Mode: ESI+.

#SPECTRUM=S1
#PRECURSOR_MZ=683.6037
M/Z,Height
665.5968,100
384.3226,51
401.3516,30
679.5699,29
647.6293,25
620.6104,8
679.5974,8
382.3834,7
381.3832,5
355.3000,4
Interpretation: Neutral losses: H2O to 665.5968, HCl to 647.6293. Candidate ion formulas, none certain: C39H79N4O5+ (68% of fragment height). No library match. Observed at 10.1 min.

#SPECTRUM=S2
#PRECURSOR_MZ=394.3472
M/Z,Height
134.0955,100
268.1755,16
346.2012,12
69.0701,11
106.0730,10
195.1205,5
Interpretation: Candidate ion formulas, none certain: C28H44N+ (51% of fragment height). Assuming C28H44N+: assigned ions: 134.0955 C9H12N+, 69.0701 C5H9+. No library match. Observed at 10.1 min.

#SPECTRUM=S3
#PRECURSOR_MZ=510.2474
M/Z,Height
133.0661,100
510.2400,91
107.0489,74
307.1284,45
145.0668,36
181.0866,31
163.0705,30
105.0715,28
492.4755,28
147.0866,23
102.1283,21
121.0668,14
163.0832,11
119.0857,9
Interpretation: By mass alone: 119.0857 C9H11+, 102.1283 C6H16N+. Formula: undetermined. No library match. Observed at 10.0 min.

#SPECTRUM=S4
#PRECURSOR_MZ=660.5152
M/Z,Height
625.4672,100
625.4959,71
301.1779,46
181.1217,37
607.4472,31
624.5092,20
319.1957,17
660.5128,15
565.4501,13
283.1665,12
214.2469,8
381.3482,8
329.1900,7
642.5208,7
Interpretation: Tentative composition C40H70NO6+. A better scan would help confirm this. Observed at 10.0 min.

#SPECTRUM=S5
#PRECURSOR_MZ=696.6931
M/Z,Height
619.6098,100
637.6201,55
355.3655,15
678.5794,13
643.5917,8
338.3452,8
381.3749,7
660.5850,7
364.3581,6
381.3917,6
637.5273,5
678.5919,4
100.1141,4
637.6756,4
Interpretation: Reads as inorganic or metal-containing ion. Confidence 0.80. Observed at 10.1 min.

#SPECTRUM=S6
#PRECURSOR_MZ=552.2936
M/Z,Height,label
163.0746,100,C10H11O2+
552.2966,62,precursor
133.0639,58,C9H9O+
145.0649,38,C10H9O+
147.0816,30,C10H11O+
107.0493,29,C7H7O+
219.1007,26,C13H15O3+
293.1198,21,
121.0647,21,C8H9O+
159.0794,17,C11H11O+
105.0699,17,C8H9+
516.4816,16,
189.0897,14,C12H13O2+
253.1254,13,
Interpretation: Tentative composition C32H42NO7+. A better scan would help confirm this. Confidence 0.76. Observed at 10.0 min.

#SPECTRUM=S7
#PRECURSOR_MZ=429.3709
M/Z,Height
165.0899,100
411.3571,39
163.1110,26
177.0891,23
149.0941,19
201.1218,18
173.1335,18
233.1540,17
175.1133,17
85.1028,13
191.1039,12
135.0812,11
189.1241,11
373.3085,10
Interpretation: Neutral losses: C4H8 to 373.3085. By mass alone: 85.1028 C6H13+. Candidate ion formulas, none certain: C24H49N2O4+ (82% of fragment height). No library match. Observed at 10.1 min.

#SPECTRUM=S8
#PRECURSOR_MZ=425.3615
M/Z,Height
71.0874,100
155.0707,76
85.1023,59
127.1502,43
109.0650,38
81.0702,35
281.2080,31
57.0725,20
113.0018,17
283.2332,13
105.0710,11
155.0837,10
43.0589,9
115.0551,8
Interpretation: Composition C26H49O4+; not identified further. A better scan would help confirm this. Observed at 10.0 min.

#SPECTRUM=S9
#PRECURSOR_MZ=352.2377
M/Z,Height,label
352.2373,100,precursor
282.1616,59,C17H20N3O+ (loss of C5H10)
212.0799,12,
317.3168,10,
135.1153,6,
89.0601,5,
252.1151,5,C15H14N3O+
74.0949,4,C4H12N+
71.0914,4,
43.0579,4,
97.1013,3,C7H13+
335.2743,3,
83.0900,3,
317.3344,3,
Interpretation: [M+H]+ of C22H29N3O; best candidate, uncertain: CCC(C)(C)c1cc(-n2nc3ccccc3n2)c(O)c(C(C)(C)CC)c1. Class: Azoles. Confidence 0.56. Observed at 10.0 min.
Chance of each structure for C22H29N3O [M+H]+: 0.56 CCC(C)(C)c1cc(-n2nc3ccccc3n2)c(O)c(C(C)(C)CC)c1; 0.04 2-(benzotriazol-2-yl)-4,6-bis(3-methylbutan-2-yl)phenol, CC(C)C(C)c1cc(C(C)C(C)C)c(O)c(-n2nc3ccccc3n2)c1; 0.04 6-(2H-benzotriazol-5-yl)-2,3-bis(2-methylbutan-2-yl)phenol, CCC(C)(C)c1ccc(-c2ccc3n[nH]nc3c2)c(O)c1C(C)(C)CC; 0.03 2-(benzotriazol-2-yl)-4,6-di(pentan-3-yl)phenol, CCC(CC)c1cc(C(CC)CC)c(O)c(-n2nc3ccccc3n2)c1; 0.33 other

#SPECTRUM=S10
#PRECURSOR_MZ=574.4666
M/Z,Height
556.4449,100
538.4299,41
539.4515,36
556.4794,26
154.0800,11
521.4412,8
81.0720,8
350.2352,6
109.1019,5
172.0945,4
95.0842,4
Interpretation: Tentative composition C32H64NO7+. A better scan would help confirm this. Much of the strong signal is not assigned to this ion. Observed at 10.1 min.

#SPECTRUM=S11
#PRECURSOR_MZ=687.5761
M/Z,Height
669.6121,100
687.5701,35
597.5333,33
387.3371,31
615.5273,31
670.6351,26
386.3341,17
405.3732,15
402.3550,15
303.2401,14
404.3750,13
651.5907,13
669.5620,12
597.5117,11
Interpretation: Neutral losses: H2O to 669.5620. Formula: undetermined. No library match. Observed at 10.1 min.

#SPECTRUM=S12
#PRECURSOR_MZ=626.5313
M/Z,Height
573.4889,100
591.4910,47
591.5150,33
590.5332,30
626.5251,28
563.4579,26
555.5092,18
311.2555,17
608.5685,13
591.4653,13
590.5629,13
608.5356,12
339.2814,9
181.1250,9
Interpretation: Tentative composition C37H72NO6+. A better scan would help confirm this. Observed at 10.0 min.

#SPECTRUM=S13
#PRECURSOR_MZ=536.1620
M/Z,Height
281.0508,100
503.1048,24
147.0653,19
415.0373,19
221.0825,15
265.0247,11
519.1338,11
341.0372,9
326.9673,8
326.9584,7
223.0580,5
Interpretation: Reads as siloxane background ion. Confidence 0.95. Observed at 10.0 min.

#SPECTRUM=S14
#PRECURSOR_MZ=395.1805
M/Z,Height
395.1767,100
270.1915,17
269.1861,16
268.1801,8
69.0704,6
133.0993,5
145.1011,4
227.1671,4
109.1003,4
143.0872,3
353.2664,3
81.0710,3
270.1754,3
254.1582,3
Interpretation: By mass alone: 81.0710 C6H9+, 69.0704 C5H9+. Candidate ion formulas, none certain: C19H27N2O7+ (90% of fragment height). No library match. Observed at 10.0 min.

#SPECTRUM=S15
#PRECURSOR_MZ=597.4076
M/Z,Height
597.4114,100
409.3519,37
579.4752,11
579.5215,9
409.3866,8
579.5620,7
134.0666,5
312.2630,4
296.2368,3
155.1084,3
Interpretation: Tentative composition C35H58NaO6+. This ion alone may not settle the call. Observed at 10.1 min.

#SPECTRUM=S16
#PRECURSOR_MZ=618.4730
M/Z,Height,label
397.3830,100,C29H49+
618.4736,56,precursor
332.2212,42,C20H30NO3+
204.0871,38,C8H14NO5+
600.4526,24,
147.1152,20,
189.1579,18,
138.0571,15,
161.1319,12,C12H17+
201.1094,8,
275.2707,7,
243.2072,7,
144.0644,5,C6H10NO3+
123.1138,5,
Interpretation: Tentative composition C37H64NO6+. A better scan would help confirm this. Confidence 0.73. Observed at 10.1 min.

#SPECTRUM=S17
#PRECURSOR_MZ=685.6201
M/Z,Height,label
667.6094,100,C44H79N2O2+ (loss of H2O)
386.3390,52,C26H44NO+
384.3260,34,C26H42NO+
381.3813,32,C24H49N2O+
401.3462,17,
685.6194,15,precursor
403.3677,15,C26H47N2O+
105.0695,8,C8H9+
364.3565,8,C24H46NO+
645.6217,7,C43H81O3+ (loss of CN2)
649.5634,5,
645.6429,5,
385.3233,5,C25H41N2O+
Interpretation: Ion C44H81N2O3+, likely [M+H]+ of C44H80N2O3; structure open. Class: Fatty Acyls. Confidence 0.85. Observed at 10.0 min.
Chance of each structure for C44H80N2O3 [M+H]+: 0.23 CCCCCCCCCCCCCCCCCC(=O)NCc1cccc(CNC(=O)CCCCCCCCCCC(O)CCCCCC)c1; 0.03 CCCCCCCCCCCCCCCCCC(=O)NCc1cccc(CNC(=O)CCCCCCCCCCCCCCCCCO)c1 (in silico); 0.74 other

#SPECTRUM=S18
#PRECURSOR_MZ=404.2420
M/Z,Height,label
404.2401,100,precursor
147.0805,87,C10H11O+
133.0649,79,C9H9O+
163.0744,70,C10H11O2+
107.0485,50,C7H7O+
105.0682,47,
145.0673,41,
165.0883,31,
135.0775,24,
237.1453,24,
295.1400,24,
91.0552,23,C7H7+
181.0811,18,
121.0631,17,
Interpretation: Tentative composition C23H34NO5+. A better scan would help confirm this. Confidence 0.89. Observed at 10.0 min.

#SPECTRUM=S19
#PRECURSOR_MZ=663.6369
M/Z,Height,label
645.6268,100,C42H81N2O2+ (loss of H2O)
381.3802,55,
663.6272,45,
364.3607,15,C24H46NO+
100.1131,7,C6H14N+
355.3630,7,
619.6025,6,C41H79O3+ (loss of CH4N2)
645.5288,6,
Interpretation: Ion C42H83N2O3+, likely [M+H]+ of C42H82N2O3; structure open. Class: Fatty Acyls. Confidence 0.75. Observed at 10.1 min.
Chance of each structure: 0.06 CCCCCCC(O)CCCCCCCCCCC(=O)NCCCCCCNC(=O)CCCCCCCCCCC(O)CCCCCC as [M+H-H2O]+; 0.06 CCCCCCCCC=CCCCCCCCC(=O)NCCCCCCNC(=O)CCCCCCCCCCC(O)CCCCCC as [M+H]+ (in silico); 0.88 other

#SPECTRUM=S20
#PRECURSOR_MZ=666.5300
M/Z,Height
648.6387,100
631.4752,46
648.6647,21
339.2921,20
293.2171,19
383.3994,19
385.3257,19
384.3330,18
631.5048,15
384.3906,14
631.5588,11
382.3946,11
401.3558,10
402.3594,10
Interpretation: Composition C39H72NO7+; not identified further. A better scan would help confirm this. Observed at 9.9 min.

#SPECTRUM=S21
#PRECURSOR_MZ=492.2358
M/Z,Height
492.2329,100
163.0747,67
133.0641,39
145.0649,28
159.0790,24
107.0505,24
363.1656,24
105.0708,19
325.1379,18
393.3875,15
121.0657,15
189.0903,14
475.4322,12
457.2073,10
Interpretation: By mass alone: 105.0708 C8H9+. Formula: undetermined. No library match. Observed at 10.0 min.

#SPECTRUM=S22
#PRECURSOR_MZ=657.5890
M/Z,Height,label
639.5782,100,C42H75N2O2+ (loss of H2O)
358.3105,62,C24H40NO+
384.3246,39,C26H42NO+
401.3510,26,C26H45N2O+
375.3372,25,C24H43N2O+
657.5907,20,precursor
105.0703,7,C8H9+
Interpretation: Ion C42H77N2O3+, likely [M+H]+ of C42H76N2O3; structure open. Class: Fatty Acyls. Confidence 0.85. Observed at 10.1 min.

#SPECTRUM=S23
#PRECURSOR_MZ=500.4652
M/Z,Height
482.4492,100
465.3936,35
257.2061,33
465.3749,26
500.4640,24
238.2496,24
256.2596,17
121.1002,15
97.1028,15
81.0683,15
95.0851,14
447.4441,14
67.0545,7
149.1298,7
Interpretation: Composition C30H62NO4+; not identified further. A better scan would help confirm this. Observed at 10.1 min.

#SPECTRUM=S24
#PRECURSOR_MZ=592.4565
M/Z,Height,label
574.4435,100,C35H60NO5+ (loss of H2O)
334.2428,97,
83.0862,43,C6H11+
255.2078,42,
395.3706,40,C29H47+
352.2514,37,C20H34NO4+
395.3540,33,C25H47O3+
324.9845,29,
277.2179,28,C18H29O2+
124.0081,24,
574.5010,22,
295.2324,22,
336.2894,18,C21H38NO2+
73.0495,16,
Interpretation: Composition C35H62NO6+; not identified further. Class: Steroids and steroid derivatives. A better scan would help confirm this. Confidence 0.91. Observed at 10.1 min.

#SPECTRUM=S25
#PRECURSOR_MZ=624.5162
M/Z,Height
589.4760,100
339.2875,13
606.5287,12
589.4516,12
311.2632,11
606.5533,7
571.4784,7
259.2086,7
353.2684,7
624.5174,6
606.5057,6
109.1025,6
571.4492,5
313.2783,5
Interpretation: Tentative composition C37H70NO6+. Observed at 10.0 min.

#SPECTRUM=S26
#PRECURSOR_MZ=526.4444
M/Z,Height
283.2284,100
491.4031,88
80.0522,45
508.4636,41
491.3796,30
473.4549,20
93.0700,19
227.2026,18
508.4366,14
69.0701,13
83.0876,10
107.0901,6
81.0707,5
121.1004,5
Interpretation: Composition C31H60NO5+; not identified further. A better scan would help confirm this. Observed at 10.1 min.

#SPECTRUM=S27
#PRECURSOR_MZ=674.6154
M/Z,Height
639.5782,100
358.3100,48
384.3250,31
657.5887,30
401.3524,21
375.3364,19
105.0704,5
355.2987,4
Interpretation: Neutral losses: NH3 to 657.5887, H2O + NH3 to 639.5782. By mass alone: 105.0704 C8H9+. Candidate ion formulas, none certain: C42H80N3O3+ (100% of fragment height). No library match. Observed at 10.1 min.

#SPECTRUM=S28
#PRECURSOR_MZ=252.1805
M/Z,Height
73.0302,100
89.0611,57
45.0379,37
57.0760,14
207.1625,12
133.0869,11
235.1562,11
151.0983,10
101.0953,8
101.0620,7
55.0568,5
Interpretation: Composition C11H26NO5+; not identified further. This ion alone may not settle the call. Much of the strong signal is not assigned to this ion. Observed at 10.0 min.

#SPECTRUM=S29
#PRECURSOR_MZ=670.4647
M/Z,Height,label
653.4420,100,C40H61O7+ (loss of NH3)
105.0700,94,C8H9+
652.5734,17,
533.3795,15,C32H53O6+
634.5750,12,
413.3268,10,C24H45O5+
103.0566,9,
531.3643,8,C32H51O6+
129.0533,7,C6H9O3+
313.2785,6,
339.2880,6,C21H39O3+
215.1081,6,C14H15O2+
111.0452,5,C6H7O2+
652.6225,5,
Interpretation: Ion C40H64NO7+, likely [M+NH4]+ of C40H60O7; structure open. A better scan would help confirm this. Confidence 0.73. Observed at 10.1 min.
Chance of each structure for C40H60O7 [M+NH4]+: 0.27 CCCCCCCCCCCCCCCCCC(=O)OCC(O)C1OC(c2ccc(C)cc2)OC2COC(c3ccc(C)cc3)OC21; 0.73 other

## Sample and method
Source given for the study: unidentified soil organisms
Acquired on: TripleTOF 5600
Material: soil
Method: positive mode, TripleTOF 5600
Dataset: Nitrogen deposition soil samples
MassIVE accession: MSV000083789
